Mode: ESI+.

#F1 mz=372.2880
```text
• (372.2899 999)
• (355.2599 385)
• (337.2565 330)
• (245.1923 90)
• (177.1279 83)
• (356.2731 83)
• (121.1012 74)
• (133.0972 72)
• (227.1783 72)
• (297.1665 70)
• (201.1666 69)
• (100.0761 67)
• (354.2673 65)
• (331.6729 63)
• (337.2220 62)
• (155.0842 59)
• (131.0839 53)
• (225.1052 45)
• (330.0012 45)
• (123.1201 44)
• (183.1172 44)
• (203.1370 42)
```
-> Ion formula probably C24H38NO2+. RT = 4.6 min

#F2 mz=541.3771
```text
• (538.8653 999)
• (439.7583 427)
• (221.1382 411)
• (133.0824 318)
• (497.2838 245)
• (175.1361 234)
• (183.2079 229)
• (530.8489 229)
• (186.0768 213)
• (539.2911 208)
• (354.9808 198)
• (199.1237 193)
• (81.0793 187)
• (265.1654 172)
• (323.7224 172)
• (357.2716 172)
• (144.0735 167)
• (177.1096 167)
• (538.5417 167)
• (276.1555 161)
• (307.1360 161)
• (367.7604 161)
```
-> Ion formula probably C30H53O8+. This scan alone may not settle the call. RT = 6.8 min

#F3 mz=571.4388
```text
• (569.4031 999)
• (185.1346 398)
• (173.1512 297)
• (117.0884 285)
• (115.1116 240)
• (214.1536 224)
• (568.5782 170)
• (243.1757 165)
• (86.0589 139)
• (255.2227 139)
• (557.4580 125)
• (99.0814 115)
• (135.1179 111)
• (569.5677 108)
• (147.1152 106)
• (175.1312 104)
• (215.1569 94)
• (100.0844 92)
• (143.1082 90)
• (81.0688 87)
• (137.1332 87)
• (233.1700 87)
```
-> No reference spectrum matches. No formula scored well. By mass alone: 137.1332 C10H17+, 86.0589 C4H8NO+. RT = 8.6 min

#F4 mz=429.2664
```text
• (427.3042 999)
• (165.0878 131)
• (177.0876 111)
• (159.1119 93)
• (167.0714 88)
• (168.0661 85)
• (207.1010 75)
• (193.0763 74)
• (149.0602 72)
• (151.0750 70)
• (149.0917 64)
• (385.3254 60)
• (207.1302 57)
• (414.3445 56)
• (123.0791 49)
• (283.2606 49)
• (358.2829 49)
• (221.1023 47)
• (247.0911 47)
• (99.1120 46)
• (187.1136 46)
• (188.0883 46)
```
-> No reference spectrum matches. No formula scored well. By mass alone: 168.0661 C8H10NO3+, 149.0917 C5H13N2O3+. RT = 9.3 min

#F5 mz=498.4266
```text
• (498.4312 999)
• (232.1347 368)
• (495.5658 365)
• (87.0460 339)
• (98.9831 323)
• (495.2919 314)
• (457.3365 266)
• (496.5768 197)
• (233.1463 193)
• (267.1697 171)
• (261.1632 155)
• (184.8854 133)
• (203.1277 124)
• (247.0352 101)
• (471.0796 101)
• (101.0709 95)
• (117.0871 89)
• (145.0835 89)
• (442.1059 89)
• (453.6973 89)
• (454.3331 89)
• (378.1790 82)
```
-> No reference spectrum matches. No formula scored well. By mass alone: 101.0709 C4H9N2O+. RT = 10.0 min

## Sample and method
Organism: Homo sapiens
Mass spectrometer: maXis
Preparation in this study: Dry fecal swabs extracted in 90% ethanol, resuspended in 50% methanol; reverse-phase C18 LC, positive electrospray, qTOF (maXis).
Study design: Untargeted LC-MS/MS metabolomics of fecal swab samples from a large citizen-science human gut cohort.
Clinical group: unhealthy (not otherwise specified)
Extract: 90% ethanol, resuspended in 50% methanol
Material: feces
Study: AmericanGut3K dataset
Tags: Fecal
MassIVE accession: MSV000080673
